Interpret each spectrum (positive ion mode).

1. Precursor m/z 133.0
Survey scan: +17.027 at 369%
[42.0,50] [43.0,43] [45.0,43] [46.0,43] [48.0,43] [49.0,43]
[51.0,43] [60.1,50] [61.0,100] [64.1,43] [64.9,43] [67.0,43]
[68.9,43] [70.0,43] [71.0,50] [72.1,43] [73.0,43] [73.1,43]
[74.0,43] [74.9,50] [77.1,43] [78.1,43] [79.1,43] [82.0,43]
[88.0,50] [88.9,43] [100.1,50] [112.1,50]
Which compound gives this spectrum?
Best ion formula, uncertain: C5H6N2NaO+. Another ion of the same compound would help confirm this. It comes off at 185 s.

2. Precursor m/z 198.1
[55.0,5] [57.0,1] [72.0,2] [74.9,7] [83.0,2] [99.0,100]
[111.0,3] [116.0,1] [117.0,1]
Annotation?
Likely inorganic or metal-containing ion. It comes off at 199 s.

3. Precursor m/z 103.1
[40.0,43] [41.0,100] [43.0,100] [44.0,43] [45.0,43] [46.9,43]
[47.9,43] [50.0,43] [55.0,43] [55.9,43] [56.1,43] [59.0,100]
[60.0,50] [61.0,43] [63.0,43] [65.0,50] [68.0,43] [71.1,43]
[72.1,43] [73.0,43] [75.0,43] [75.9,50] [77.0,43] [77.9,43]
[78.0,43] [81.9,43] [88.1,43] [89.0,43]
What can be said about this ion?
Best ion formula, uncertain: C5H11S+. It comes off at 200 s.

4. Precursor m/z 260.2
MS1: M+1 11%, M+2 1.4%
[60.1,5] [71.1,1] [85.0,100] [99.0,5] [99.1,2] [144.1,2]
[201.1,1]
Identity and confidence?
Best ion formula, uncertain: C12H26N3O3+. The call may need more than this one scan. It comes off at 201 s.

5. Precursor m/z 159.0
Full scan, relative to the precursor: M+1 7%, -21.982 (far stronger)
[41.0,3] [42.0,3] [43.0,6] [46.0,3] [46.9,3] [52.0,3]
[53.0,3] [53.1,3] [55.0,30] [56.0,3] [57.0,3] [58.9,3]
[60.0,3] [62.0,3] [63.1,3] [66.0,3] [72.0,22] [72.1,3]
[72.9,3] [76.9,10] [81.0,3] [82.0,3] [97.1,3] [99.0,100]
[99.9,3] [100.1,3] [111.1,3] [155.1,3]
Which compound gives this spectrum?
Likely inorganic or metal-containing ion. It comes off at 203 s.

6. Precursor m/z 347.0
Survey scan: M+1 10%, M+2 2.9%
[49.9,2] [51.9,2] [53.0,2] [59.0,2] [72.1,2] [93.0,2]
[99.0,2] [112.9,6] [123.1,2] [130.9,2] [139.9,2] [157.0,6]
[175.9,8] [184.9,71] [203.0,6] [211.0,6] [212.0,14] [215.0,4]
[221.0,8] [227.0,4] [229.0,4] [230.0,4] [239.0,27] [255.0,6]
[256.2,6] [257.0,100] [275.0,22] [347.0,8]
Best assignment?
Likely inorganic or metal-containing ion. It comes off at 217 s.

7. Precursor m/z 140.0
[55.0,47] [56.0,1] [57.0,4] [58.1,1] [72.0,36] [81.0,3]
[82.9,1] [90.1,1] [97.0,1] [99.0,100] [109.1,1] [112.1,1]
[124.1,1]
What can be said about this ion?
Likely inorganic or metal-containing ion. It comes off at 229 s.

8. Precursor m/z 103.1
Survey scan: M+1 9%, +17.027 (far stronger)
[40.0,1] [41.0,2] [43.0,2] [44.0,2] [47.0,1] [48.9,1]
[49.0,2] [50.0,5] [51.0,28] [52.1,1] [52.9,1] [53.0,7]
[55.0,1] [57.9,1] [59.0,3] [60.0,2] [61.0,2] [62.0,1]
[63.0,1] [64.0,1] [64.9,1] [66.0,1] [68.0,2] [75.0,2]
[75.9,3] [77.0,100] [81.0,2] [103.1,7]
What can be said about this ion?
Best ion formula, uncertain: C5H11S+. The call may need more than this one scan. It comes off at 238 s.
Candidates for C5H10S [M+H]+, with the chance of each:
Cyclopentanethiol, SC1CCCC1, p=12%
other, p=88%

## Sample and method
Acquired on: ABI Sciex 6600 TripleTOF
Preparation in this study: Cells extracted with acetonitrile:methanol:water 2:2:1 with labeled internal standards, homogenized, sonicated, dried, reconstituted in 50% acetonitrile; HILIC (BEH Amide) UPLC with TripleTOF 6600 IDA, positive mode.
This injection: run type: pooled QC; chromatography: Reversed phase; ACQUITY UPLC BEH Amide (100 x 2.1mm,1.7um); sample source: MCF-7 cell; treatment: quality control
Study: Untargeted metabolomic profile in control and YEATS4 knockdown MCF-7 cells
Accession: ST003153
